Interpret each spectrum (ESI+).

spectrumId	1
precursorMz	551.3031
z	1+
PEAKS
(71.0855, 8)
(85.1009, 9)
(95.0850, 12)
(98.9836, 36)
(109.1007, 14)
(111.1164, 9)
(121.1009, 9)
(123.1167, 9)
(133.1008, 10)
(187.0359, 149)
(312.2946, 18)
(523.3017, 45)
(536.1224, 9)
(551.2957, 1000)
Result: Fragments with one fitting formula: 133.1008 C10H13+, 123.1167 C9H15+, 121.1009 C9H13+, 111.1164 C8H15+, 109.1007 C8H13+, 95.0850 C7H11+, 85.1009 C6H13+, 71.0855 C5H11+. Eluted at 683 s.

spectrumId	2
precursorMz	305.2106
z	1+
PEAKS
(81.0694, 301) C6H9+
(93.0692, 377) C7H9+
(95.0850, 440) C7H11+
(107.0847, 275) C8H11+
(109.1004, 322) C8H13+
(119.0848, 279) C9H11+
(121.1005, 417) C9H13+
(133.1005, 345) C10H13+
(135.1163, 281) C10H15+
(147.1161, 278) C11H15+
(163.1473, 218) C12H19+
(231.1732, 236) C16H23O+
(231.2098, 332) C17H27+
(305.2142, 1000)
Result: Ion formula probably C19H29O3+. This spectrum alone may not be enough to confirm it. (p = 0.69). Eluted at 650 s.

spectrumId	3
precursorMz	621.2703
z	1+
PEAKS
(487.2119, 29)
(529.2201, 38) C33H29N4O3+
(533.2530, 125) C33H33N4O3+
(534.2574, 52)
(545.2523, 26) C34H33N4O3+
(548.2388, 38)
(561.2472, 630) C34H33N4O4+
(562.2504, 295)
(589.2411, 82) C35H33N4O5+
(590.2462, 35)
(593.2732, 221) C35H37N4O5+
(594.2763, 92)
(621.2681, 1000) C36H37N4O6+ precursor
Result: Likely formula C36H36N4O6 ([M+H]+, ion C36H37N4O6+). Likely class: Tetrapyrroles and derivatives. (p = 0.78). Eluted at 644 s.

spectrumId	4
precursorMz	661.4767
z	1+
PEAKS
(128.0318, 67) C3H7NNaO3+
(279.0588, 119)
(355.2799, 195) C19H40NaO4+
(399.3061, 437) C21H44NaO5+
(403.2526, 44)
(421.2657, 639) C21H38N2NaO5+
(422.2688, 101)
(435.2819, 690) C22H40N2NaO5+
(436.2883, 98)
(479.2722, 1000)
(574.4404, 196) C33H61NNaO5+
(643.4614, 82) C36H64N2NaO6+
Result: Ion formula probably C36H66N2NaO7+. This scan alone may not settle the call. (p = 0.65). Eluted at 720 s.
Structure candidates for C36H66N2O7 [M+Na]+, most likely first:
  0.33 CC(C)CCCCCCCC=CCCC(=O)OC(CCCCCCCCCCC(C)C)CC(=O)NCC(=O)NC(CO)C(=O)O
  0.08 CCCCCC=CCCCCCCCC(=O)OC(CCCCCCCC)CCCCCCC(=O)NCC(=O)NC(CO)C(=O)O
  0.59 none of these

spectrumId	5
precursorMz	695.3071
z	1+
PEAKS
(95.0854, 28) C7H11+
(121.1013, 23) C9H13+
(133.1011, 22) C10H13+
(135.1171, 23) C10H15+
(147.1168, 19) C11H15+
(149.0954, 14) C10H13O+
(311.2936, 20)
(579.2607, 57) C36H37NO6+•
(590.2476, 41) C32H36N3O8+
(607.2541, 51)
(663.2792, 216) C38H39N4O7+
(664.2761, 22)
(680.2795, 14)
(695.3032, 1000) C39H43N4O8+ precursor
Result: Ion formula probably C39H43N4O8+. (p = 0.56). Eluted at 647 s.

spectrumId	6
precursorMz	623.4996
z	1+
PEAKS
(84.0802, 56) C5H10N+
(153.1266, 51) C10H17O+
(278.2830, 374) C19H36N+
(337.3197, 192) C21H41N2O+
(338.3038, 733) C21H40NO2+
(341.3148, 148) C20H41N2O2+
(383.3250, 107) C22H43N2O3+
(475.4251, 43) C30H55N2O2+
(493.4341, 1000) C30H57N2O3+
(511.4445, 99) C30H59N2O4+
(581.4860, 248) C34H65N2O5+
Result: Ion formula probably C36H67N2O6+. (p = 0.51). Eluted at 684 s.

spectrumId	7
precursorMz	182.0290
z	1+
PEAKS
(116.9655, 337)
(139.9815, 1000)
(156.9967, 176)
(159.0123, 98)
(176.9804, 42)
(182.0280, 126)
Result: Reads as inorganic or metal-containing ion. (p = 0.80). Eluted at 867 s.

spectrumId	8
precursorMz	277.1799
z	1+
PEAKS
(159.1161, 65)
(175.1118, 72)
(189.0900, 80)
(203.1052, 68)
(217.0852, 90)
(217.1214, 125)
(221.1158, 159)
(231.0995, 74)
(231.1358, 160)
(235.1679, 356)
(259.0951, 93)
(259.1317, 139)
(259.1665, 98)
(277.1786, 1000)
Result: Composition C17H25O3+; not identified further. Eluted at 945 s.

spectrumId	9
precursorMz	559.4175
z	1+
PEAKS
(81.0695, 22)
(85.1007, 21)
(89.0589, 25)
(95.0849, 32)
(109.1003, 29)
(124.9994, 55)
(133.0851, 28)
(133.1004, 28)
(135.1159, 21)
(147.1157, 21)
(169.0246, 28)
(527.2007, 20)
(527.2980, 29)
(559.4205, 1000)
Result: Fragments with one fitting formula: 147.1157 C11H15+, 135.1159 C10H15+, 133.1004 C10H13+, 133.0851 C6H13O3+, 109.1003 C8H13+, 95.0849 C7H11+, 89.0589 C4H9O2+, 85.1007 C6H13+, 81.0695 C6H9+. Eluted at 648 s.

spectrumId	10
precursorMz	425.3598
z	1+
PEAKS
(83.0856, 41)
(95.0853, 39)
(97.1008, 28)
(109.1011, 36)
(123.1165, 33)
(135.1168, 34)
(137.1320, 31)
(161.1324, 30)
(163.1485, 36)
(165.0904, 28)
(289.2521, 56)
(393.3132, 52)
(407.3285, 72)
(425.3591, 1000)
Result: Fragments with one fitting formula: 165.0904 C10H13O2+, 137.1320 C10H17+, 123.1165 C9H15+, 109.1011 C8H13+, 97.1008 C7H13+, 95.0853 C7H11+, 83.0856 C6H11+. Eluted at 704 s.

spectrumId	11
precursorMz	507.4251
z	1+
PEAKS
(57.0697, 451) C4H9+
(69.0695, 592) C5H9+
(71.0852, 454) C5H11+
(81.0696, 488) C6H9+
(83.0849, 545) C6H11+
(89.0591, 1000)
(95.0848, 574) C7H11+
(109.1002, 592) C8H13+
(123.1163, 564) C9H15+
(133.0853, 609)
(133.1005, 449) C10H13+
(135.1158, 488) C10H15+
(147.1169, 476) C11H15+
(375.2891, 695)
Result: Likely formula C28H58O7 ([M+H]+, ion C28H59O7+). Likely class: Organooxygen compounds. This scan alone may not settle the call. (p = 0.90). Eluted at 669 s.
Structure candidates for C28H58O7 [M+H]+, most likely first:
  0.22 CCCCCCCCCCCCCCCCOCCOCCOCCOCCOCCOCCO
  0.78 none of these

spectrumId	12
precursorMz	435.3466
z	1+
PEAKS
(71.0850, 494) C5H11+
(81.0693, 549) C6H9+
(83.0850, 521) C6H11+
(95.0849, 946) C7H11+
(97.1008, 534) C7H13+
(109.1006, 1000) C8H13+
(123.1162, 724) C9H15+
(133.1005, 419) C10H13+
(135.1164, 613) C10H15+
(137.1314, 431) C10H17+
(305.2834, 502) C21H37O+
(399.3248, 561) C27H43O2+
(403.2959, 794)
(417.3150, 601)
Result: Ion formula probably C27H47O4+. (p = 0.89). Eluted at 685 s.

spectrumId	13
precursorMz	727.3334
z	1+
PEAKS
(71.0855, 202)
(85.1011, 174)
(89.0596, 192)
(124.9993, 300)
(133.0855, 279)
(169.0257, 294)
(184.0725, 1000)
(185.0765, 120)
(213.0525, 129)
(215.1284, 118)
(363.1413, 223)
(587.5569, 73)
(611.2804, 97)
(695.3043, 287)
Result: Precursor loses CH4O to 695.3043. Fragments with one fitting formula: 133.0855 C6H13O3+, 89.0596 C4H9O2+, 85.1011 C6H13+, 71.0855 C5H11+. Eluted at 631 s.

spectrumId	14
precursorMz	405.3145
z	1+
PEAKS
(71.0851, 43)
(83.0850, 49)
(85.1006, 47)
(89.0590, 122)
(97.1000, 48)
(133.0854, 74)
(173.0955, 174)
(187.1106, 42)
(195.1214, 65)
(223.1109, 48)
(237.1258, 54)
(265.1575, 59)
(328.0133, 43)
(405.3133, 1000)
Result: Fragments with one fitting formula: 133.0854 C6H13O3+, 89.0590 C4H9O2+, 85.1006 C6H13+, 83.0850 C6H11+, 71.0851 C5H11+. Eluted at 710 s.

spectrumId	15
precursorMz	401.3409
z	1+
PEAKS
(81.0693, 152) C6H9+
(95.0850, 267) C7H11+
(109.1005, 238) C8H13+
(123.1163, 220) C9H15+
(134.0709, 167)
(135.1161, 194) C10H15+
(149.1316, 159) C11H17+
(157.1031, 199)
(341.2807, 161)
(365.3178, 213) C27H41+
(369.2785, 471)
(383.2808, 347)
(383.3283, 979) C27H43O+
(401.3417, 1000) C27H45O2+ precursor
Result: Ion formula probably C27H45O2+. This spectrum alone may not be enough to confirm it. (p = 0.80). Eluted at 662 s.

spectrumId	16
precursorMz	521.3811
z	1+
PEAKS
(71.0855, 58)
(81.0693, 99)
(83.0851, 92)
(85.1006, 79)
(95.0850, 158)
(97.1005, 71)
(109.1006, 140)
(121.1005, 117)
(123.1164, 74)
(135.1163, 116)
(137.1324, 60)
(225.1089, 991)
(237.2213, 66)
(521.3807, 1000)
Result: Fragments with one fitting formula: 135.1163 C10H15+, 123.1164 C9H15+, 121.1005 C9H13+, 109.1006 C8H13+, 97.1005 C7H13+, 95.0850 C7H11+, 85.1006 C6H13+, 83.0851 C6H11+, 81.0693 C6H9+, 71.0855 C5H11+. Formula candidates: C29H54NaO6+ 0.11. Eluted at 694 s.

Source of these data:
Source given for the study: environmental samples
Acquired on: LTQ Orbitrap Elite
Setting: pier ocean water
Extract: PPL solid-phase extraction
Site: Imperial Beach
Material: seawater or river water
Method: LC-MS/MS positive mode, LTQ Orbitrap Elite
Latitude and longitude as deposited: 32.58 N, 117.14 W
Data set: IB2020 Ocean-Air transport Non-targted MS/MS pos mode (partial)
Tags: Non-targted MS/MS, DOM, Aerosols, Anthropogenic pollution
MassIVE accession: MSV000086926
